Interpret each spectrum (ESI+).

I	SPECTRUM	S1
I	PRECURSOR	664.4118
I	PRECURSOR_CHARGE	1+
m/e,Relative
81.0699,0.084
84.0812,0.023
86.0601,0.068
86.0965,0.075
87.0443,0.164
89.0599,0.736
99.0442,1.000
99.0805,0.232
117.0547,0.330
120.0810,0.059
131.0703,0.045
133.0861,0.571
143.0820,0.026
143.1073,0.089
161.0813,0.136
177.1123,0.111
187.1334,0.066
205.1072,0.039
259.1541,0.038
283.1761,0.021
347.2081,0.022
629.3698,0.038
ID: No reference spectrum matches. No formula scored well. By mass alone: 161.0813 C7H13O4+, 143.1073 C8H15O2+, 133.0861 C6H13O3+, 120.0810 C8H10N+, 117.0547 C5H9O3+, 99.0805 C6H11O+, 99.0442 C5H7O2+, 89.0599 C4H9O2+, 87.0443 C4H7O2+, 86.0965 C5H12N+, 86.0601 C4H8NO+, 81.0699 C6H9+. Possible markers: 133.0861 (polyethylene glycol unit), 89.0599 (polyethylene glycol unit). Retention time: 5.8 min.

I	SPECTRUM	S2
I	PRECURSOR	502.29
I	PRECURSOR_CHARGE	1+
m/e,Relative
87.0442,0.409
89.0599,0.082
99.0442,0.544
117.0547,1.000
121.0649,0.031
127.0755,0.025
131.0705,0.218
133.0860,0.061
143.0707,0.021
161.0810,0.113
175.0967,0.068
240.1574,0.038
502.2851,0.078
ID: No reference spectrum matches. No formula scored well. By mass alone: 161.0810 C7H13O4+, 133.0860 C6H13O3+, 131.0705 C6H11O3+, 117.0547 C5H9O3+, 99.0442 C5H7O2+, 89.0599 C4H9O2+, 87.0442 C4H7O2+. Retention time: 5.8 min.

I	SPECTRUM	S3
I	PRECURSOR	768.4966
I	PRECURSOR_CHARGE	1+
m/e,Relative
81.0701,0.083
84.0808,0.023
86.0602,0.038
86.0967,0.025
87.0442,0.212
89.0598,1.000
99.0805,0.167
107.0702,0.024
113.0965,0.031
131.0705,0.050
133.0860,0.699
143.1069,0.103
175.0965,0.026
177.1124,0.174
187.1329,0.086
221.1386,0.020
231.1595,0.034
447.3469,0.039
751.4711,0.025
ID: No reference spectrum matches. No formula scored well. By mass alone: 143.1069 C8H15O2+, 133.0860 C6H13O3+, 131.0705 C6H11O3+, 99.0805 C6H11O+, 89.0598 C4H9O2+, 87.0442 C4H7O2+, 81.0701 C6H9+. Possible markers: 133.0860 (polyethylene glycol unit), 89.0598 (polyethylene glycol unit). Retention time: 5.8 min.

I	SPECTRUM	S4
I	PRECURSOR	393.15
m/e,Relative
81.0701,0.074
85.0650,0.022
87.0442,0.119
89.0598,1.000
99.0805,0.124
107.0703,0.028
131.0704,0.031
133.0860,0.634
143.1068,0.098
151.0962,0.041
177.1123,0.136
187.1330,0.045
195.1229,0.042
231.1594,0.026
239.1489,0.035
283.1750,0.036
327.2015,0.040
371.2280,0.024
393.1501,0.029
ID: Likely calcium adduct ion: CaC15H31NO6S+. A better scan would help confirm this. Retention time: 5.8 min.

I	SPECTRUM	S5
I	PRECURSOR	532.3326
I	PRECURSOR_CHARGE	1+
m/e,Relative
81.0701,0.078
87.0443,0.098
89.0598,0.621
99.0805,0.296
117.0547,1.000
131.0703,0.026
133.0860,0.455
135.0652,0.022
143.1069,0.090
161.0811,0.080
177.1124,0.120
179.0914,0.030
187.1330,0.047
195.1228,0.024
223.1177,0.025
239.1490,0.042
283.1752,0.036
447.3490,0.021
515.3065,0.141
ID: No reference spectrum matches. No formula scored well. By mass alone: 161.0811 C7H13O4+, 143.1069 C8H15O2+, 133.0860 C6H13O3+, 117.0547 C5H9O3+, 99.0805 C6H11O+, 89.0598 C4H9O2+, 87.0443 C4H7O2+, 81.0701 C6H9+. Possible markers: 133.0860 (polyethylene glycol unit), 89.0598 (polyethylene glycol unit). Retention time: 5.9 min.

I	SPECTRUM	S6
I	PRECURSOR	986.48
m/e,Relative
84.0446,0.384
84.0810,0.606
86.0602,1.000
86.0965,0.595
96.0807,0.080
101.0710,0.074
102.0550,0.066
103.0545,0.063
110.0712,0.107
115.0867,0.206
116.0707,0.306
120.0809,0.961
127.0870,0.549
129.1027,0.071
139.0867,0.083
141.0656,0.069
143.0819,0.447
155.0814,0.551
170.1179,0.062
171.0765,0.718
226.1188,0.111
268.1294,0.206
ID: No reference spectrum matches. No formula scored well. By mass alone: 171.0765 C7H11N2O3+, 170.1179 C9H16NO2+, 155.0814 C7H11N2O2+, 143.0819 C6H11N2O2+, 141.0656 C6H9N2O2+, 139.0867 C7H11N2O+, 129.1027 C6H13N2O+, 127.0870 C6H11N2O+, 120.0809 C8H10N+, 116.0707 C5H10NO2+, 115.0867 C5H11N2O+, 110.0712 C5H8N3+, 103.0545 C8H7+, 102.0550 C4H8NO2+, 101.0710 C4H9N2O+, 96.0807 C6H10N+, 86.0965 C5H12N+, 86.0602 C4H8NO+, 84.0810 C5H10N+, 84.0446 C4H6NO+. Possible markers: 120.0809 (phenylalanine immonium), 86.0965 (leucine or isoleucine immonium), 84.0810 (lysine or pipecolate immonium). Retention time: 5.9 min.

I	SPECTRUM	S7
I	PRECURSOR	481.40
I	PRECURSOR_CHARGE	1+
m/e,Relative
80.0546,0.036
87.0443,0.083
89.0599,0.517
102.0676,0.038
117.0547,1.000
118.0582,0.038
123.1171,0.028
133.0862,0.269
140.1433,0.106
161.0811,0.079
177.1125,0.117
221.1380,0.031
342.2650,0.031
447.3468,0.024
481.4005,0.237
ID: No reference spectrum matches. No formula scored well. By mass alone: 161.0811 C7H13O4+, 140.1433 C9H18N+, 133.0862 C6H13O3+, 117.0547 C5H9O3+, 89.0599 C4H9O2+, 87.0443 C4H7O2+. Possible markers: 133.0862 (polyethylene glycol unit), 89.0599 (polyethylene glycol unit). Retention time: 5.9 min.

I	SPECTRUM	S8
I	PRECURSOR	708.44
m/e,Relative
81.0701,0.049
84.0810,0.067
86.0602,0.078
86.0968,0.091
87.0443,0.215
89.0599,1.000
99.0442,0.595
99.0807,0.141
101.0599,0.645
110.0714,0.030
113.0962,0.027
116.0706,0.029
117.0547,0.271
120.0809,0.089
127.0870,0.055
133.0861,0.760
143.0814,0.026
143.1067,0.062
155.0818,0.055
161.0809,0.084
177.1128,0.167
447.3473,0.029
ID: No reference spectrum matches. No formula scored well. By mass alone: 161.0809 C7H13O4+, 155.0818 C7H11N2O2+, 143.1067 C8H15O2+, 133.0861 C6H13O3+, 127.0870 C6H11N2O+, 120.0809 C8H10N+, 117.0547 C5H9O3+, 101.0599 C5H9O2+, 99.0807 C6H11O+, 99.0442 C5H7O2+, 89.0599 C4H9O2+, 87.0443 C4H7O2+, 86.0968 C5H12N+, 86.0602 C4H8NO+, 84.0810 C5H10N+. Possible markers: 133.0861 (polyethylene glycol unit), 89.0599 (polyethylene glycol unit). Retention time: 5.9 min.

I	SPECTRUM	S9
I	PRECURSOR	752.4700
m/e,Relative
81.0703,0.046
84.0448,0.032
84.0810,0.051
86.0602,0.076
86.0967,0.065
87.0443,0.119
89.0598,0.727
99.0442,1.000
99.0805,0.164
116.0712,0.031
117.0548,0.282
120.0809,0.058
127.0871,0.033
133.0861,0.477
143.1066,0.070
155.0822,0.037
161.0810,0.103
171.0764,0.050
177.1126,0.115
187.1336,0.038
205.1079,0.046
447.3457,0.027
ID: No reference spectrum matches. No formula scored well. By mass alone: 171.0764 C7H11N2O3+, 161.0810 C7H13O4+, 143.1066 C8H15O2+, 133.0861 C6H13O3+, 120.0809 C8H10N+, 117.0548 C5H9O3+, 99.0805 C6H11O+, 99.0442 C5H7O2+, 89.0598 C4H9O2+, 87.0443 C4H7O2+, 86.0967 C5H12N+, 86.0602 C4H8NO+, 84.0810 C5H10N+. Possible markers: 133.0861 (polyethylene glycol unit), 89.0598 (polyethylene glycol unit). Retention time: 6.0 min.

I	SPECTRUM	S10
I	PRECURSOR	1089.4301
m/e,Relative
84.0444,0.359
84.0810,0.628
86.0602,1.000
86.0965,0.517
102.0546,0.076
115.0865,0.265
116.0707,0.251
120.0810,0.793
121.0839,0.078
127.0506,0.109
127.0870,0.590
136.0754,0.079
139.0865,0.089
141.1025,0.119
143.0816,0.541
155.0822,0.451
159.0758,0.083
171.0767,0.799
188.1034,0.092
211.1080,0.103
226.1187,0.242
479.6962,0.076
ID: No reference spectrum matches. No formula scored well. By mass alone: 171.0767 C7H11N2O3+, 155.0822 C7H11N2O2+, 143.0816 C6H11N2O2+, 141.1025 C7H13N2O+, 139.0865 C7H11N2O+, 127.0870 C6H11N2O+, 127.0506 C5H7N2O2+, 120.0810 C8H10N+, 116.0707 C5H10NO2+, 115.0865 C5H11N2O+, 102.0546 C4H8NO2+, 86.0965 C5H12N+, 86.0602 C4H8NO+, 84.0810 C5H10N+, 84.0444 C4H6NO+. Possible markers: 120.0810 (phenylalanine immonium), 86.0965 (leucine or isoleucine immonium), 84.0810 (lysine or pipecolate immonium). Retention time: 6.0 min.

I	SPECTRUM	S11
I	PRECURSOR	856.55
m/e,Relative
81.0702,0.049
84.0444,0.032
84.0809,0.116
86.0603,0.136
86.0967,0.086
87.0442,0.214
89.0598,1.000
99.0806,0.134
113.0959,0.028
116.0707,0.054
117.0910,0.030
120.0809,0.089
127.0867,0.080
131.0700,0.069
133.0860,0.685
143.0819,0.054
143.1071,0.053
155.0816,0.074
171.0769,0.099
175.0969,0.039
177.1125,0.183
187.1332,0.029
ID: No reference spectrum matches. No formula scored well. By mass alone: 171.0769 C7H11N2O3+, 155.0816 C7H11N2O2+, 143.1071 C8H15O2+, 143.0819 C6H11N2O2+, 133.0860 C6H13O3+, 127.0867 C6H11N2O+, 120.0809 C8H10N+, 116.0707 C5H10NO2+, 99.0806 C6H11O+, 89.0598 C4H9O2+, 87.0442 C4H7O2+, 86.0967 C5H12N+, 86.0603 C4H8NO+, 84.0809 C5H10N+. Possible markers: 133.0860 (polyethylene glycol unit), 89.0598 (polyethylene glycol unit). Retention time: 6.0 min.

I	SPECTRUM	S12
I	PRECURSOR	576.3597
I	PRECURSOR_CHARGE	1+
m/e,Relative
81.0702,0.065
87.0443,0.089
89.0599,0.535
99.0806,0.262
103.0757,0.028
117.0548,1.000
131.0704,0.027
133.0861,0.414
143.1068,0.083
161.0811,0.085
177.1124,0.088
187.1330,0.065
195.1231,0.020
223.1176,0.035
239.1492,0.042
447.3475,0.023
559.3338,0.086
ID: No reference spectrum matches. No formula scored well. By mass alone: 161.0811 C7H13O4+, 143.1068 C8H15O2+, 133.0861 C6H13O3+, 117.0548 C5H9O3+, 99.0806 C6H11O+, 89.0599 C4H9O2+, 87.0443 C4H7O2+, 81.0702 C6H9+. Possible markers: 133.0861 (polyethylene glycol unit), 89.0599 (polyethylene glycol unit). Retention time: 6.0 min.

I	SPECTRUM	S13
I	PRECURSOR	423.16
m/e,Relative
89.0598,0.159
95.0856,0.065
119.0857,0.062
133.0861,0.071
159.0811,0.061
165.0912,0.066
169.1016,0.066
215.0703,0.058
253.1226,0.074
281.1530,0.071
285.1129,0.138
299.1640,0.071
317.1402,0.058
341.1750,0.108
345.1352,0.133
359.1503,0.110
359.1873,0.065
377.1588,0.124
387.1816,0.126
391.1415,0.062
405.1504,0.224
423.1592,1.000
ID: Likely calcium adduct ion: CaC16H33NO7S+. A better scan would help confirm this. Retention time: 6.0 min.

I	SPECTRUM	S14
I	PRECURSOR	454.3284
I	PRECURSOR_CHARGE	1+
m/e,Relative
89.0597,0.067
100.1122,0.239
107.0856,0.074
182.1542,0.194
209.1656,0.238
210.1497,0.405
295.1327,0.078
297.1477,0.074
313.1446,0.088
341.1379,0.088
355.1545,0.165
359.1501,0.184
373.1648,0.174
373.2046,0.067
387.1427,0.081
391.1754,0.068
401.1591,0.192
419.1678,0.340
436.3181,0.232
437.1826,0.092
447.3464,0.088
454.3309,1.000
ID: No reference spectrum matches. No formula scored well. By mass alone: 107.0856 C8H11+, 100.1122 C6H14N+, 89.0597 C4H9O2+. Possible markers: 89.0597 (polyethylene glycol unit). Retention time: 6.0 min.

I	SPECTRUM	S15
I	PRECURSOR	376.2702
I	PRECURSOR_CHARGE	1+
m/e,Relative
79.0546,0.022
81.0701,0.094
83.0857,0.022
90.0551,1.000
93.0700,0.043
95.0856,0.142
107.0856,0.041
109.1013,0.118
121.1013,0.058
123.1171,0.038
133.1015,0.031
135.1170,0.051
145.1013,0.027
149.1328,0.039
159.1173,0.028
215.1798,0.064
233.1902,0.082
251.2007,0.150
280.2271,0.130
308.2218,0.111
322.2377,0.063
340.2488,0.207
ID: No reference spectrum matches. No formula scored well. By mass alone: 135.1170 C10H15+, 121.1013 C9H13+, 109.1013 C8H13+, 95.0856 C7H11+, 90.0551 C3H8NO2+, 81.0701 C6H9+. Retention time: 6.0 min.

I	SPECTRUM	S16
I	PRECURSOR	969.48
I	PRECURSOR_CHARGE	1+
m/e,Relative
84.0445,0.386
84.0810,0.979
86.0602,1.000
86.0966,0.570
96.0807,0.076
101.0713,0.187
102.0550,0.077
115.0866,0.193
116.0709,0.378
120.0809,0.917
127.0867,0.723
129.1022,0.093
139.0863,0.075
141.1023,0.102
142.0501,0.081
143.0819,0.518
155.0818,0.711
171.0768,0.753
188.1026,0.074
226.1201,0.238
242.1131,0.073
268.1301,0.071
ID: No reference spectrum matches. No formula scored well. By mass alone: 171.0768 C7H11N2O3+, 155.0818 C7H11N2O2+, 143.0819 C6H11N2O2+, 142.0501 C6H8NO3+, 141.1023 C7H13N2O+, 129.1022 C6H13N2O+, 127.0867 C6H11N2O+, 120.0809 C8H10N+, 116.0709 C5H10NO2+, 115.0866 C5H11N2O+, 102.0550 C4H8NO2+, 101.0713 C4H9N2O+, 96.0807 C6H10N+, 86.0966 C5H12N+, 86.0602 C4H8NO+, 84.0810 C5H10N+, 84.0445 C4H6NO+. Possible markers: 120.0809 (phenylalanine immonium), 86.0966 (leucine or isoleucine immonium), 84.0810 (lysine or pipecolate immonium). Retention time: 6.0 min.

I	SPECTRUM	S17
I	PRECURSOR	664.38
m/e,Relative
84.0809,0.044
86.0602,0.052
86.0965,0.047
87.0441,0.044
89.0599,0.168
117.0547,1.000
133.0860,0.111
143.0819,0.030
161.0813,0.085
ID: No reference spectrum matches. No formula scored well. By mass alone: 161.0813 C7H13O4+, 133.0860 C6H13O3+, 117.0547 C5H9O3+, 89.0599 C4H9O2+, 86.0602 C4H8NO+. Possible markers: 89.0599 (polyethylene glycol unit). Retention time: 6.0 min.

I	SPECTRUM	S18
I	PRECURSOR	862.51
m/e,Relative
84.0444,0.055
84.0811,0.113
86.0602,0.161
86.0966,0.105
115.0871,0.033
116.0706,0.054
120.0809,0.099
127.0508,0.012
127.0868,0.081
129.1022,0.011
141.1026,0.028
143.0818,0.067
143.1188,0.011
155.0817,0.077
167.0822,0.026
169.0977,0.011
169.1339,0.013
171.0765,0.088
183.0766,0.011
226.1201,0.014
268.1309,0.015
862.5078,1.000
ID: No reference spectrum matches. No formula scored well. By mass alone: 171.0765 C7H11N2O3+, 169.1339 C9H17N2O+, 169.0977 C8H13N2O2+, 167.0822 C8H11N2O2+, 155.0817 C7H11N2O2+, 143.0818 C6H11N2O2+, 141.1026 C7H13N2O+, 129.1022 C6H13N2O+, 127.0868 C6H11N2O+, 127.0508 C5H7N2O2+, 120.0809 C8H10N+, 116.0706 C5H10NO2+, 115.0871 C5H11N2O+, 86.0966 C5H12N+, 86.0602 C4H8NO+, 84.0811 C5H10N+, 84.0444 C4H6NO+. Possible markers: 120.0809 (phenylalanine immonium), 86.0966 (leucine or isoleucine immonium), 84.0811 (lysine or pipecolate immonium). Retention time: 6.0 min.

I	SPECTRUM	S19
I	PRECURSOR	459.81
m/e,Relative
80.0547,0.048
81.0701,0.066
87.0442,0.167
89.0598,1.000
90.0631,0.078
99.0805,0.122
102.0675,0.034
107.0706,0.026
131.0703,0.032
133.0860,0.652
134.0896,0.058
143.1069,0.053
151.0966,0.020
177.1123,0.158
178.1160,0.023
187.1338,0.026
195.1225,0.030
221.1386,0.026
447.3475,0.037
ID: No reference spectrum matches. No formula scored well. By mass alone: 143.1069 C8H15O2+, 133.0860 C6H13O3+, 99.0805 C6H11O+, 89.0598 C4H9O2+, 87.0442 C4H7O2+, 81.0701 C6H9+. Possible markers: 133.0860 (polyethylene glycol unit), 89.0598 (polyethylene glycol unit). Retention time: 6.1 min.

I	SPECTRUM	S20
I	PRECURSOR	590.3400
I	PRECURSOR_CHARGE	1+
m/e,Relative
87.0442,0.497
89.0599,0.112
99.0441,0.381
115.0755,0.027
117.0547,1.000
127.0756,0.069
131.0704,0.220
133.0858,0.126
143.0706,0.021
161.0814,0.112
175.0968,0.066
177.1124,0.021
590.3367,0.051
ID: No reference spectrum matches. No formula scored well. By mass alone: 161.0814 C7H13O4+, 133.0858 C6H13O3+, 131.0704 C6H11O3+, 127.0756 C7H11O2+, 117.0547 C5H9O3+, 99.0441 C5H7O2+, 89.0599 C4H9O2+, 87.0442 C4H7O2+. Retention time: 6.1 min.

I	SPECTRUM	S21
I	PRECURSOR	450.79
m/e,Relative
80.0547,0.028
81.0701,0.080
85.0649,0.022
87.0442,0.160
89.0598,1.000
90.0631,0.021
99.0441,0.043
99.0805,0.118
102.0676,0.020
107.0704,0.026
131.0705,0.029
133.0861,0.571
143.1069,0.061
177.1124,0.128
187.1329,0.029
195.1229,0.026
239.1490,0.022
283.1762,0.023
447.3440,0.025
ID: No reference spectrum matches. No formula scored well. By mass alone: 143.1069 C8H15O2+, 133.0861 C6H13O3+, 99.0805 C6H11O+, 89.0598 C4H9O2+, 87.0442 C4H7O2+, 81.0701 C6H9+. Possible markers: 133.0861 (polyethylene glycol unit), 89.0598 (polyethylene glycol unit). Retention time: 6.1 min.

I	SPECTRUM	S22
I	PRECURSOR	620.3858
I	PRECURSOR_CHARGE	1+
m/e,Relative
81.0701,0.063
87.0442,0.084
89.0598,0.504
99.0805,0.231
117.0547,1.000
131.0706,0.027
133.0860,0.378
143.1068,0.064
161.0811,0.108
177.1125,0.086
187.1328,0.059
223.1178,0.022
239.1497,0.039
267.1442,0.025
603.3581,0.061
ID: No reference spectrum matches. No formula scored well. By mass alone: 161.0811 C7H13O4+, 143.1068 C8H15O2+, 133.0860 C6H13O3+, 117.0547 C5H9O3+, 99.0805 C6H11O+, 89.0598 C4H9O2+, 87.0442 C4H7O2+, 81.0701 C6H9+. Possible markers: 133.0860 (polyethylene glycol unit), 89.0598 (polyethylene glycol unit). Retention time: 6.1 min.

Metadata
Source given for the study: environmental samples
MS platform: Q Exactive
This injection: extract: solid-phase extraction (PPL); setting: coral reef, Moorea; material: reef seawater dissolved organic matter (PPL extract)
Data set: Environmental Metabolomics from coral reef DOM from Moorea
